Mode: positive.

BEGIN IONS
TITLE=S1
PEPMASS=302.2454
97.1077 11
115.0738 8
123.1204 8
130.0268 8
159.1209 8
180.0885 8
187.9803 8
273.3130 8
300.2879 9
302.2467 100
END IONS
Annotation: Composition C18H33NNaO+; not identified further. Another ion of the same compound would help confirm this. Elutes at 577 s.

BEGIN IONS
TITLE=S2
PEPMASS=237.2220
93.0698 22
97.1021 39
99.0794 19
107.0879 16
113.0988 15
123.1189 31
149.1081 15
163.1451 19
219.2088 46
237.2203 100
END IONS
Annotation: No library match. No confident formula. Fragments with one fitting formula: 97.1021 C7H13+. Elutes at 607 s.

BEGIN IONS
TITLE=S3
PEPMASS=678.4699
125.0017 5
184.0743 100 C5H15NO4P+
185.0781 5
678.4691 47 precursor
END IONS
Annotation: Ion C35H69NO9P+, likely [M+H]+ of C35H68NO9P; structure open. Class: Glycerophospholipids. A better scan would help confirm this. Elutes at 628 s.

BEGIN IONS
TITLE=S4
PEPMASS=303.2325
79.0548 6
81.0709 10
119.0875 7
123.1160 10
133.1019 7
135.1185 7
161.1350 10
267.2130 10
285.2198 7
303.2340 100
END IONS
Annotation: Composition C20H31O2+; not identified further. Elutes at 591 s.

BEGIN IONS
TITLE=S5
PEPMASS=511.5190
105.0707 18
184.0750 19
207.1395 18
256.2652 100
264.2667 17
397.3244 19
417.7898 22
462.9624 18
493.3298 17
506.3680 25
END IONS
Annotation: Possibly a dimer of the ion at 256.2652. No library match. No confident formula. Fragments with one fitting formula: 105.0707 C8H9+. Elutes at 603 s.

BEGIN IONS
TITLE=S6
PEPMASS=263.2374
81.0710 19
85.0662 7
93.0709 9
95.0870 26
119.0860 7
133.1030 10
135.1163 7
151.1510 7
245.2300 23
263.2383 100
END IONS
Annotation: Composition C18H31O+; not identified further. Elutes at 624 s.

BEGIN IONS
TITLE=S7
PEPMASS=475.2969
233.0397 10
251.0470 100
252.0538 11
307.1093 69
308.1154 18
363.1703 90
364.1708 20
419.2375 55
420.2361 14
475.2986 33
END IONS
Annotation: Best ion formula, uncertain: C28H44O4P+. A better scan would help confirm this. Elutes at 618 s.

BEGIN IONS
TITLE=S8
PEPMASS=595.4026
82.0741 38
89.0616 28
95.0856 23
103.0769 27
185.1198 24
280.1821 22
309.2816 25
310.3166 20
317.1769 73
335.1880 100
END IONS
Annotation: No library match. No confident formula. Fragments with one fitting formula: 95.0856 C7H11+. Elutes at 594 s.

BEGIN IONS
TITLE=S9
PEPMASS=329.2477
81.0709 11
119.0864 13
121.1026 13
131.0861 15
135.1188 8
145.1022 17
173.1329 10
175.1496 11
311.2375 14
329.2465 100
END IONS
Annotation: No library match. No confident formula. Fragments with one fitting formula: 145.1022 C11H13+, 131.0861 C10H11+, 119.0864 C9H11+, 81.0709 C6H9+. Elutes at 613 s.

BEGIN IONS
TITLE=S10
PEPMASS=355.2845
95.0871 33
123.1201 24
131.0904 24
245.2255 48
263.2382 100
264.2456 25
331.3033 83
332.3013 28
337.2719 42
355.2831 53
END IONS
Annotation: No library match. No confident formula. Elutes at 589 s.

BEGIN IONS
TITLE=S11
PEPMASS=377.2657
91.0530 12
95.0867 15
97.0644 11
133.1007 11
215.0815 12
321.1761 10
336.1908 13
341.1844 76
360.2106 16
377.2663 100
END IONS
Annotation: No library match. No confident formula. Fragments with one fitting formula: 95.0867 C7H11+. Elutes at 590 s.

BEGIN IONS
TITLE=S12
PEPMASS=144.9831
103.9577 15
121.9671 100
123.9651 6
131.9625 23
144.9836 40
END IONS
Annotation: Best ion formula, uncertain: C5H2N2NaS+. The call may need more than this one scan. Much of the strong signal is not assigned to this ion. Elutes at 600 s.

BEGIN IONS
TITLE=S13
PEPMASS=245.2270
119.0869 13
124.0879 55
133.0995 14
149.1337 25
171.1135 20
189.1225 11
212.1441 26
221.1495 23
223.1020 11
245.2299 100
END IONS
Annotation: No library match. No confident formula. Fragments with one fitting formula: 149.1337 C11H17+, 119.0869 C9H11+. Elutes at 586 s.

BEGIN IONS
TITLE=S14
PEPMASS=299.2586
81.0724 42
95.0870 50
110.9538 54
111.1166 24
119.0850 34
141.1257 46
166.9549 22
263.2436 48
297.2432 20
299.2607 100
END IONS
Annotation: Best ion formula, uncertain: C18H35O3+. Much of the strong signal is not assigned to this ion. Elutes at 568 s.

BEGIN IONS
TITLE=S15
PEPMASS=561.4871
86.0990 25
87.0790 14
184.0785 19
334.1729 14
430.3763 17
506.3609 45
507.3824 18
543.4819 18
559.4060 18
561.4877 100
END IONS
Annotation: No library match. No confident formula. Elutes at 630 s.

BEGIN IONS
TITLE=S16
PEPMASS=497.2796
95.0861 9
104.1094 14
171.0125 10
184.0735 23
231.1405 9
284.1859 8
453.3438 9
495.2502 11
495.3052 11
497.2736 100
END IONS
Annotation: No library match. No confident formula. Fragments with one fitting formula: 95.0861 C7H11+. Elutes at 618 s.

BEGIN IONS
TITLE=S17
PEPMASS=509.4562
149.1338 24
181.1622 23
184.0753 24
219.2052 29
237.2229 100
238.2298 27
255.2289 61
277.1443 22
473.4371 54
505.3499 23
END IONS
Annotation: Possibly a dimer of the ion at 255.2289. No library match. No confident formula. Mass differences fit 2 H2O to 473.4371. Fragments with one fitting formula: 149.1338 C11H17+. Elutes at 609 s.

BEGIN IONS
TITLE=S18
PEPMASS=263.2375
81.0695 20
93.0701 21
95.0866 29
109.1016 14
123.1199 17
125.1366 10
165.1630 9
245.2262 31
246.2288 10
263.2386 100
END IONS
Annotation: Composition C18H31O+; not identified further. Elutes at 578 s.

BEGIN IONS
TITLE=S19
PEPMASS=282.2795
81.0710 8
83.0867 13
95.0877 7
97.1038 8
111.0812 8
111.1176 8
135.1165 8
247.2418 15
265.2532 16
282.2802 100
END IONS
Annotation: Composition C18H36NO+; not identified further. A better scan would help confirm this. Elutes at 612 s.

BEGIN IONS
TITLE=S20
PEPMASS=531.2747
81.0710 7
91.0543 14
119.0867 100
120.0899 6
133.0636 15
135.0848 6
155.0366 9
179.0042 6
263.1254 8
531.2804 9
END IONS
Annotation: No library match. No confident formula. Fragments with one fitting formula: 119.0867 C9H11+, 91.0543 C7H7+, 81.0710 C6H9+. Elutes at 635 s.

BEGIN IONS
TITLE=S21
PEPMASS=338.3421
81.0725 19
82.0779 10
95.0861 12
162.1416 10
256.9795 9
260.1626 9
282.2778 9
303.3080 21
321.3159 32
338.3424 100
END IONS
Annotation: Composition C22H44NO+; not identified further. Elutes at 632 s.

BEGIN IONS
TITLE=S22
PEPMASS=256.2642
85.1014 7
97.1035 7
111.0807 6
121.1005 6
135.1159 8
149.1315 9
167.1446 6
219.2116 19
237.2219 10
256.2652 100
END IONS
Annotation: Best ion formula, uncertain: C16H34NO+. A better scan would help confirm this. Elutes at 606 s.

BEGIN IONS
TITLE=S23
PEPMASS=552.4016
115.9603 11
184.0734 100 C9H12O4+•
337.2032 27
412.7816 21
413.2770 12
413.7847 8
506.3671 23
507.3582 10
508.3625 10
552.4025 47 precursor
END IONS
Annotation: Best ion formula, uncertain: C28H59NO7P+. Class: Glycerophospholipids. Elutes at 591 s.

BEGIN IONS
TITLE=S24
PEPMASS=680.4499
87.0444 5 C4H7O2+
124.9984 10
133.0893 6
147.1027 5 C7H15O3+
175.1035 4
184.0748 100 C5H15NO4P+
677.4244 16
677.8662 7
678.4279 15
680.4479 36 precursor
END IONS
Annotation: Ion C34H67NO10P+, likely [M+H]+ of C34H66NO10P; structure open. Class: Glycerophospholipids. Elutes at 600 s.

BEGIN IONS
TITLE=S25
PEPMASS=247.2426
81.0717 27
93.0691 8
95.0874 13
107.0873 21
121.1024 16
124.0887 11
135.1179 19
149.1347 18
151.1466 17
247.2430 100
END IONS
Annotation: Best ion formula, uncertain: C18H31+. Elutes at 615 s.

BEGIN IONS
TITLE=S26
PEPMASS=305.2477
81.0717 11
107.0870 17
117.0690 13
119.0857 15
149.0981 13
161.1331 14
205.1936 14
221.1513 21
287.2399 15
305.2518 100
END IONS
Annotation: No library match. No confident formula. Mass differences fit H2O to 287.2399. Fragments with one fitting formula: 161.1331 C12H17+, 119.0857 C9H11+. Elutes at 621 s.

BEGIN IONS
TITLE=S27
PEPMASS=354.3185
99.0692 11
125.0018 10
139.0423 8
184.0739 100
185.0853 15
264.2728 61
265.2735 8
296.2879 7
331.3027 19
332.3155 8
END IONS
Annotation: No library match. No confident formula. Elutes at 574 s.

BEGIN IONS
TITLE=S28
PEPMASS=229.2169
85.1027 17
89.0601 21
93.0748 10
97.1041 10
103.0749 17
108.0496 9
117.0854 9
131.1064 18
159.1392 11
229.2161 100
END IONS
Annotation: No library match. No confident formula. Fragments with one fitting formula: 159.1392 C9H19O2+, 89.0601 C4H9O2+. Elutes at 594 s.

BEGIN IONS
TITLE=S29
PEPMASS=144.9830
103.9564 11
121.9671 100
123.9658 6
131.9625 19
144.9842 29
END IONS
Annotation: Best ion formula, uncertain: C5H2N2NaS+. The call may need more than this one scan. Much of the strong signal is not assigned to this ion. Elutes at 647 s.

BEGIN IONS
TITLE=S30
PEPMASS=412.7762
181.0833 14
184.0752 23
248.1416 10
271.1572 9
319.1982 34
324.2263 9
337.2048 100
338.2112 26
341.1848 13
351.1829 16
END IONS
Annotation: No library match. No confident formula. Elutes at 632 s.

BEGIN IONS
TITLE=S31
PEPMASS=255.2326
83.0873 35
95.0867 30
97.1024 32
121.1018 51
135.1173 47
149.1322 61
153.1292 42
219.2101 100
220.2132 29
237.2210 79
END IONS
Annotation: Composition C16H31O2+; not identified further. A better scan would help confirm this. Elutes at 607 s.

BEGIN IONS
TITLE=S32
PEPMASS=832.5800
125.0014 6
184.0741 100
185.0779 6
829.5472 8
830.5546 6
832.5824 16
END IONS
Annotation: Best ion formula, uncertain: C46H84NNaO8P+. Another ion of the same compound would help confirm this. Elutes at 645 s.

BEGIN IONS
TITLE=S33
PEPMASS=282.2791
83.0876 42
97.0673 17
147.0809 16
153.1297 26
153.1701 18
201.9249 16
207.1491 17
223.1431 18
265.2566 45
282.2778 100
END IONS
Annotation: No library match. No confident formula. Elutes at 646 s.

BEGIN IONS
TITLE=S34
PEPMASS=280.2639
81.0711 27 C6H9+ loss of C12H25NO
95.0867 34 C7H11+ loss of C11H23NO
97.0652 15 C6H9O+ loss of C12H25N
97.1015 16 C7H13+ loss of C11H21NO
109.1028 44 C8H13+ loss of C10H21NO
156.1396 28 C9H18NO+ loss of C9H16
245.2275 26 C18H29+ loss of H2O + NH3
263.2383 100 C18H31O+ loss of NH3
264.2382 18
280.2635 83 precursor
END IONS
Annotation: Tentatively the lipid FA 18:2 amide (C18H33NO, [M+H]+). Elutes at 575 s.

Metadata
Source: Mus musculus
Mass spectrometer: maXis 4G
Material: portal vein blood plasma
Dose: undiluted
Setting: specific-pathogen-free
Extract: methanol
Title: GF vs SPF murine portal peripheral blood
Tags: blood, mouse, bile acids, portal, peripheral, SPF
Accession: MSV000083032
